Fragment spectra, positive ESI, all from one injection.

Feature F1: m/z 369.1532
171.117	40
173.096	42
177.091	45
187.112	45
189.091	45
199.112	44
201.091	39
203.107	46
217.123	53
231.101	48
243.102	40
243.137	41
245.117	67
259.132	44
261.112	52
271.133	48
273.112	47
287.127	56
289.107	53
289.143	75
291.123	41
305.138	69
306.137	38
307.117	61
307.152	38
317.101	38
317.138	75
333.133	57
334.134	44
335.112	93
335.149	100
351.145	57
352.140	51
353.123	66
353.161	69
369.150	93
Reads as metal adduct ion. Confidence 0.51. Retention time: 274 s.

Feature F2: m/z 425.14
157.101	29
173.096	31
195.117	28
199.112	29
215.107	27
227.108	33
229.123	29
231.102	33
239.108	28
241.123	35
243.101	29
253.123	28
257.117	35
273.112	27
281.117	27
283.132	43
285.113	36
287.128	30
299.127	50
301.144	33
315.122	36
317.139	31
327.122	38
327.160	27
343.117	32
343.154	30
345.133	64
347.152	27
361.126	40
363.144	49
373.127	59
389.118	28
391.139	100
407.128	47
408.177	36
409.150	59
Small ions: 157.101 C12H13+. Retention time: 271 s.

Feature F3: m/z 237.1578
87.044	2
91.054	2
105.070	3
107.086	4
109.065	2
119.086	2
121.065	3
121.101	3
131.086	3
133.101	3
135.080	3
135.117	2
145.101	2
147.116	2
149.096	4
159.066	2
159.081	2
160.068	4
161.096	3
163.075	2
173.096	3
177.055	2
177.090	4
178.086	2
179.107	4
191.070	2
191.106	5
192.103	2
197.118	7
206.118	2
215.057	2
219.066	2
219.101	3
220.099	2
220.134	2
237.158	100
Small ions: 147.116 C11H15+, 145.101 C11H13+, 133.101 C10H13+, 121.101 C9H13+, 87.044 C4H7O2+. Retention time: 288 s.

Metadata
Source given for the study: environmental samples
Instrument: Q Exactive
Preparation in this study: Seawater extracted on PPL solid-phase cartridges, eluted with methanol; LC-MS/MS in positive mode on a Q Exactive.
Material: seawater dissolved organic matter
Extract: PPL solid-phase extraction
Method: positive mode
Title: Marine DOM Hawaii K-Bay Survey
